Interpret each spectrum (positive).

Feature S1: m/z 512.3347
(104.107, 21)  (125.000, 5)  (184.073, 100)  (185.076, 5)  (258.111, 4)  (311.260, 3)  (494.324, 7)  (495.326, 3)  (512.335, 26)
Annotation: Tentatively the lipid LPC 16:0;O (C24H50NO8P, [M+H]+). Confidence 0.99. Observed at 358 s.
Peak assignments: 104.107 = C5H14NO+; 125.000 = C2H6O4P+; 184.073 = C5H15NO4P+; 494.324 = C24H49NO7P+; 512.335 = C24H51NO8P+ (precursor)

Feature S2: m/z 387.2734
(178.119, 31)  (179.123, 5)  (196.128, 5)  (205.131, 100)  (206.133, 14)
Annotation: Composition C20H36N4NaO2+; not identified further. Observed at 264 s.

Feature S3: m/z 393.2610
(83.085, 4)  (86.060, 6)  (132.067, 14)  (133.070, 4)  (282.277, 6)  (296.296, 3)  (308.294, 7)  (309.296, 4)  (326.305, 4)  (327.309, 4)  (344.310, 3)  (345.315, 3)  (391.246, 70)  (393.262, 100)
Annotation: Ion formula probably C21H38NaO5+. This scan alone may not settle the call. Observed at 401 s.

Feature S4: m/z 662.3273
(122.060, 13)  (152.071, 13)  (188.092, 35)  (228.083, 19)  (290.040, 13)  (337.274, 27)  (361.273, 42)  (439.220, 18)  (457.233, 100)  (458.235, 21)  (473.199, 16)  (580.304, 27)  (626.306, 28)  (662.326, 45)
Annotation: Tentatively CCCCCC=CCC=CCCCCCCCC(=O)OCC(O)COP(=O)(O)OCCNCC1(O)OCC(O)C(O)C1O or a related isomer (C29H54NO12P, [M+Na]+). Another ion of the same compound would help confirm this. Confidence 0.51. Observed at 403 s.
Peak assignments: 122.060 = C7H8NO+; 152.071 = C8H10NO2+; 188.092 = C8H14NO4+; 290.040 = C8H14NNaO7P+; 337.274 = C21H37O3+; 361.273 = C23H37O3+; 439.220 = C20H34NNaO8+•; 457.233 = C21H39NaO7P+; 662.326 = C29H54NNaO12P+ (precursor)

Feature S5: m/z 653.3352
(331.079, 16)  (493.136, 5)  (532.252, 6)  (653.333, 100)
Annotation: Ion formula probably C33H50N4NaO6S+. Confidence 0.51. Observed at 243 s.
Peak assignments: 331.079 = C21H15O2S+; 532.252 = C32H38NO4S+; 653.333 = C33H50N4NaO6S+ (precursor)
Possible structures for C33H50N4O6S [M+Na]+ (probability): Remikiren, CC(C)(C)S(=O)(=O)CC(Cc1ccccc1)C(=O)NC(Cc1cnc[nH]1)C(=O)NC(CC1CCCCC1)C(O)C(O)C1CC1 (30%); not listed (70%)

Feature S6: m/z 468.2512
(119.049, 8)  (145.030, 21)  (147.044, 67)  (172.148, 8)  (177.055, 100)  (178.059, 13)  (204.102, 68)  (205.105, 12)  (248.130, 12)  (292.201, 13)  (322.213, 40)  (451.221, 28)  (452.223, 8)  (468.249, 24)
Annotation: Tentatively COc1cc(C=CC(=O)NCCCCN(CCCN)C(=O)C=Cc2ccc(O)cc2)ccc1O or a related isomer (C26H33N3O5, [M+H]+). Likely class: Cinnamic acids and derivatives. Confidence 0.53. Observed at 247 s.
Peak assignments: 119.049 = C8H7O+; 147.044 = C9H7O2+; 177.055 = C10H9O3+; 204.102 = C12H14NO2+; 322.213 = C17H28N3O3+; 468.249 = C26H34N3O5+ (precursor)
Possible structures for C26H33N3O5 [M+H]+ (probability): COc1cc(C=CC(=O)NCCCCN(CCCN)C(=O)C=Cc2ccc(O)cc2)ccc1O (12%); COc1cc(C=CC(=O)NCCCCNCCCNC(=O)C=Cc2ccc(O)cc2)ccc1O (11%); COc1cc(C=CC(=O)N(CCCCN)CCCNC(=O)C=Cc2ccc(O)cc2)ccc1O (10%); COc1cc(C=CC(=O)NCCCNCCCCNC(=O)C=Cc2ccc(O)cc2)ccc1O (5%); not listed (62%)

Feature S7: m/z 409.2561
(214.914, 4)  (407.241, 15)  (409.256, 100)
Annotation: Ion formula probably C21H38NaO6+. This scan alone may not settle the call. Observed at 355 s.

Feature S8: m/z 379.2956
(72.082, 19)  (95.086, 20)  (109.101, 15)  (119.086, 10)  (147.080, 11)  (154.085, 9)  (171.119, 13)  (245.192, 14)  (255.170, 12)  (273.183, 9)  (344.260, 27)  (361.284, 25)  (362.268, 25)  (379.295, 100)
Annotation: Composition C22H39N2O3+; not identified further. Observed at 324 s.

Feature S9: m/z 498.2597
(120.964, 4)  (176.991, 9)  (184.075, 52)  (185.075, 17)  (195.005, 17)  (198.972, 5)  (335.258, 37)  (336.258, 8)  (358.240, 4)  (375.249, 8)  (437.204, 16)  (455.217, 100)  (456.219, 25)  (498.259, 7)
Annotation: Tentatively the lipid LPE 18:3 (C23H42NO7P, [M+Na]+). Confidence 0.62. Observed at 394 s.
Peak assignments: 335.258 = C21H35O3+; 455.217 = C21H37NaO7P+; 498.259 = C23H42NNaO7P+ (precursor)

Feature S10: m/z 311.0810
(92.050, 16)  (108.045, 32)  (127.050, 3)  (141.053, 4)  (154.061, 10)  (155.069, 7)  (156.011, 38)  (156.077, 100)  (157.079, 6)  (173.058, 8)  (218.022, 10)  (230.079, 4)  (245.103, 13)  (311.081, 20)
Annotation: [M+H]+ of C12H14N4O4S, probably Sulfadimethoxine, COc1cc(NS(=O)(=O)c2ccc(N)cc2)nc(OC)n1. Confidence 0.79. Observed at 273 s.
Peak assignments: 92.050 = C6H6N+ (piece *c1ccc(N)cc1); 108.045 = C6H6NO+; 154.061 = C6H8N3O2+ (piece *Nc1cc(OC)nc(OC)n1); 156.011 = C6H6NO2S+ (piece *S(=O)(=O)c1ccc(N)cc1); 156.077 = C6H10N3O2+ (piece *Nc1cc(OC)nc(OC)n1); 245.103 = C12H13N4O2+; 311.081 = C12H15N4O4S+ (precursor)
Possible structures for C12H14N4O4S [M+H]+ (probability): Sulfadimethoxine, COc1cc(NS(=O)(=O)c2ccc(N)cc2)nc(OC)n1 (79%); sulphamoprine, COc1cc(OC)nc(NS(=O)(=O)c2ccc(N)cc2)n1 (9%); Sulfadoxine, COc1ncnc(NS(=O)(=O)c2ccc(N)cc2)c1OC (5%); not listed (7%)

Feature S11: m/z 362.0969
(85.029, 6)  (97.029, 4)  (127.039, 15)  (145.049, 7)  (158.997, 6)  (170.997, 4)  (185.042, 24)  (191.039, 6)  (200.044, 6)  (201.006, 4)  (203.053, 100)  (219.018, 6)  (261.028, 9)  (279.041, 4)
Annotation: Small ions: 127.039 C6H7O3+, 85.029 C4H5O2+. No confident formula. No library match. Observed at 20 s.

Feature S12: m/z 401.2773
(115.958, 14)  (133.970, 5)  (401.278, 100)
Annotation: Composition C22H38N2NaO3+; not identified further. Another ion of the same compound would help confirm this. Observed at 330 s.

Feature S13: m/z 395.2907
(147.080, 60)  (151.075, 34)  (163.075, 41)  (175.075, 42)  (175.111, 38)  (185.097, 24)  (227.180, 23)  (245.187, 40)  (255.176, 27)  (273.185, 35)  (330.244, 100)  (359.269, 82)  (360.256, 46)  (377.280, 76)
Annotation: Likely formula C22H38N2O4 ([M+H]+, ion C22H39N2O4+). This scan alone may not settle the call. Confidence 0.75. Observed at 322 s.
Peak assignments: 147.080 = C10H11O+; 151.075 = C9H11O2+; 163.075 = C10H11O2+; 175.075 = C11H11O2+; 175.111 = C12H15O+; 185.097 = C13H13O+; 245.187 = C12H25N2O3+; 330.244 = C21H32NO2+; 359.269 = C22H35N2O2+; 377.280 = C22H37N2O3+

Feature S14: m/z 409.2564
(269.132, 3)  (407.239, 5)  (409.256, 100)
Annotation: Ion formula probably C21H38NaO6+. This scan alone may not settle the call. Observed at 360 s.

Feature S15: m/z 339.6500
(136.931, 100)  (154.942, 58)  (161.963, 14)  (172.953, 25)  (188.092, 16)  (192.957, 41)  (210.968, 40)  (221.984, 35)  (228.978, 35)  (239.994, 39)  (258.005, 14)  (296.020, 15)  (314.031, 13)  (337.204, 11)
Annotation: No confident formula. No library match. Observed at 402 s.

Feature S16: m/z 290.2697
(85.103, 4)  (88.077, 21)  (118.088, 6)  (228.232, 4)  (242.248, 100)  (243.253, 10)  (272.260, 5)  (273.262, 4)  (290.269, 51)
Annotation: Ion formula probably C16H36NO3+. Confidence 0.50. Observed at 356 s.
Peak assignments: 242.248 = C15H32NO+; 272.260 = C16H34NO2+; 290.269 = C16H36NO3+ (precursor)
Possible structures for C16H36NO3 [M]+ (probability): dodecyl-hydroxy-bis(2-hydroxyethyl)azanium, CCCCCCCCCCCC[N+](O)(CCO)CCO (43%); not listed (57%)

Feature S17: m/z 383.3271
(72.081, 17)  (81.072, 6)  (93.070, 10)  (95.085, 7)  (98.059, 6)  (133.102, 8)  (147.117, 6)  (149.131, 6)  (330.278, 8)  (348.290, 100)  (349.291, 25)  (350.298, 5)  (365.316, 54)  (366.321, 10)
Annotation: Likely formula C22H42N2O3 ([M+H]+, ion C22H43N2O3+). Confidence 0.85. Observed at 332 s.
Peak assignments: 72.081 = C4H10N+; 93.070 = C7H9+; 95.085 = C7H11+; 133.102 = C10H13+; 147.117 = C11H15+; 348.290 = C22H38NO2+

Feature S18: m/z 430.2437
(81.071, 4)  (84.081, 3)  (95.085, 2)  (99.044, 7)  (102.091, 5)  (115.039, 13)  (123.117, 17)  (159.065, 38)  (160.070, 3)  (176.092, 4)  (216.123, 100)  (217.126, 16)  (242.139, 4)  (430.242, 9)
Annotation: [M+H]+ of C21H35NO8, probably COC(=O)CCC(=O)OCCN1C(C)(C)CC(OC(=O)CCC(=O)OC)CC1(C)C. Likely class: Carboxylic acids and derivatives. Confidence 0.78. Observed at 246 s.
Peak assignments: 99.044 = C5H7O2+; 102.091 = C5H12NO+; 115.039 = C5H7O3+ (piece *C(=O)CCC(=O)OC); 123.117 = C9H15+; 159.065 = C7H11O4+ (piece *CCOC(=O)CCC(=O)OC); 216.123 = C10H18NO4+; 430.242 = C21H36NO8+ (precursor)
Possible structures for C21H35NO8 [M+H]+ (probability): COC(=O)CCC(=O)OCCN1C(C)(C)CC(OC(=O)CCC(=O)OC)CC1(C)C (78%); not listed (22%)

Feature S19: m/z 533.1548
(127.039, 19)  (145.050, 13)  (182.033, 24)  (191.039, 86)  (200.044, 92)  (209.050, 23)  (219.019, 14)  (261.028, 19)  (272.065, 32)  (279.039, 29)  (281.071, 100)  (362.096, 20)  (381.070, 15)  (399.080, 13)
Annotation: Losses from the precursor: C12H20O10 to 209.050. Small ions: 127.039 C6H7O3+. No confident formula. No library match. Observed at 20 s.

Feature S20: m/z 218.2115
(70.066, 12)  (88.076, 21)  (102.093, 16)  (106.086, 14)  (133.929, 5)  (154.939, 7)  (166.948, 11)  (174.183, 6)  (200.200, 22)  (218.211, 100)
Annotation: Ion formula probably C12H28NO2+. This spectrum alone may not be enough to confirm it. Observed at 260 s.

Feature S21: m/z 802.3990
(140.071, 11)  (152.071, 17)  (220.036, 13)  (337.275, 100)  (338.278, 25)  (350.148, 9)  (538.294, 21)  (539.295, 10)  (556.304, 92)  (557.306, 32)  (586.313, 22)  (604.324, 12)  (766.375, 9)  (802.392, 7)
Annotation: Small ions: 152.071 C8H10NO2+, 140.071 C7H10NO2+. No confident formula. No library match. Observed at 393 s.

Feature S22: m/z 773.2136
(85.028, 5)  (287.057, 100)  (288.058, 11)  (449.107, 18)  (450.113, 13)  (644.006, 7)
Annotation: Composition C33H41O21+; not identified further. Observed at 195 s.

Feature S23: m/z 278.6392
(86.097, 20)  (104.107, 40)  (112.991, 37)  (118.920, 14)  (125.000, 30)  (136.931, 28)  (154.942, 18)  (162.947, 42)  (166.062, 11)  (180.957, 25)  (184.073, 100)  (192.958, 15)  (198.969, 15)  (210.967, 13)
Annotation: No confident formula. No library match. Observed at 396 s.

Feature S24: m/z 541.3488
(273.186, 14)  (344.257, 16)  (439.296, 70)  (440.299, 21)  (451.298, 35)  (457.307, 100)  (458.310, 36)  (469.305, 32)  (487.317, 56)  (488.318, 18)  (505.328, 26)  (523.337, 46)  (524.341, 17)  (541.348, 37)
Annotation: Likely formula C28H48N2O8 ([M+H]+, ion C28H49N2O8+). Confidence 0.75. Observed at 321 s.
Peak assignments: 273.186 = C18H25O2+; 439.296 = C27H39N2O3+; 457.307 = C27H41N2O4+; 469.305 = C25H43NO7+•; 487.317 = C28H43N2O5+; 505.328 = C28H45N2O6+; 541.348 = C28H49N2O8+ (precursor)

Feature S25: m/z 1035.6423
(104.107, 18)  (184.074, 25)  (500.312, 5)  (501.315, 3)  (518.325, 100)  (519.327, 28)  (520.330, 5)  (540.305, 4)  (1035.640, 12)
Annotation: Probably LPC 18:3, C26H48NO7P, as [2M+H]+. Another ion of the same compound would help confirm this. Confidence 0.79. Observed at 396 s.
Peak assignments: 104.107 = C5H14NO+; 184.074 = C5H15NO4P+; 518.325 = C26H49NO7P+; 1035.640 = C52H97N2O14P2+ (precursor)

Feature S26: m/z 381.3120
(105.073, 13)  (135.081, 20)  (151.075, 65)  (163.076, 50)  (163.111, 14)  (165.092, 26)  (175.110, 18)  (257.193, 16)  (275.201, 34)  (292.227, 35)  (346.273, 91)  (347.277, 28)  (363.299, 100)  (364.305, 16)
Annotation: Small ions: 165.092 C10H13O2+, 135.081 C9H11O+. No confident formula. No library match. Observed at 345 s.

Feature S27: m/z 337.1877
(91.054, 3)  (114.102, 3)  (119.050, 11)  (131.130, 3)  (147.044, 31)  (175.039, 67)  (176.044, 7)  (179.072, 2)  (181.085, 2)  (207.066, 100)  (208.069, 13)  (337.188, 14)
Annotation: [M+H]+ of C16H24N4O4; best candidate, uncertain: Sinapoylagmatine, COc1cc(C=CC(=O)NCCCCN=C(N)N)cc(OC)c1O. Likely class: Cinnamic acids and derivatives. Confidence 0.66. Observed at 214 s.
Peak assignments: 119.050 = C8H7O+; 147.044 = C9H7O2+; 175.039 = C10H7O3+; 207.066 = C11H11O4+; 337.188 = C16H25N4O4+ (precursor)
Possible structures for C16H24N4O4 [M+H]+ (probability): Sinapoylagmatine, COc1cc(C=CC(=O)NCCCCN=C(N)N)cc(OC)c1O (66%); not listed (34%)

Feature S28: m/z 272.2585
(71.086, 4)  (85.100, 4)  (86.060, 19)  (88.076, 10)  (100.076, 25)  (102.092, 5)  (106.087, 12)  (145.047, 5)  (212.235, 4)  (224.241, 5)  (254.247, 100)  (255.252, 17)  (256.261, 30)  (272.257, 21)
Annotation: Likely formula C16H33NO2 ([M+H]+, ion C16H34NO2+). Observed at 361 s.

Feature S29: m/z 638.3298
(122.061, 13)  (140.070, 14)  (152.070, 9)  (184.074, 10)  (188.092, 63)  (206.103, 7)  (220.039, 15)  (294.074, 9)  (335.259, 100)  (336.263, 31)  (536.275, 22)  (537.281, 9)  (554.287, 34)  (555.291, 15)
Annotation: Tentatively Hexosyl LPE 18:3, CCC=CCC=CCC=CCCCCCCCC(=O)OC(CO)COP(=O)(O)OCCNC1OC(CO)C(O)C(O)C1O or a related isomer (C29H52NO12P, [M+H]+). Likely class: Glycerophospholipids. Confidence 0.57. Observed at 387 s.
Peak assignments: 140.070 = C7H10NO2+; 184.074 = C5H15NO4P+; 188.092 = C8H14NO4+; 206.103 = C8H16NO5+; 294.074 = C10H17NO7P+; 335.259 = C21H35O3+; 536.275 = C25H45O10P+•; 554.287 = C28H45NO8P+
Possible structures for C29H52NO12P [M+H]+ (probability): Hexosyl LPE 18:3, CCC=CCC=CCC=CCCCCCCCC(=O)OC(CO)COP(=O)(O)OCCNC1OC(CO)C(O)C(O)C1O (19%); CCC=CCC=CCC=CCCCCCCCC(=O)OCC(O)COP(=O)(O)OCCNCC1(O)OCC(O)C(O)C1O (in silico) (7%); CCC=CCC=CCC=CCCCCCCCC(=O)OC(CO)COP(=O)(O)OCCNCC1(O)OCC(O)C(O)C1O (in silico) (4%); not listed (70%)

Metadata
Source given for the study: food metagenome
Instrument: maXis
Sample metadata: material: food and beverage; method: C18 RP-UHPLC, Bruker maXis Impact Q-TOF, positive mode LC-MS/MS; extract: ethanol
Project: Global Foodomics dataset 3500
Keywords: food
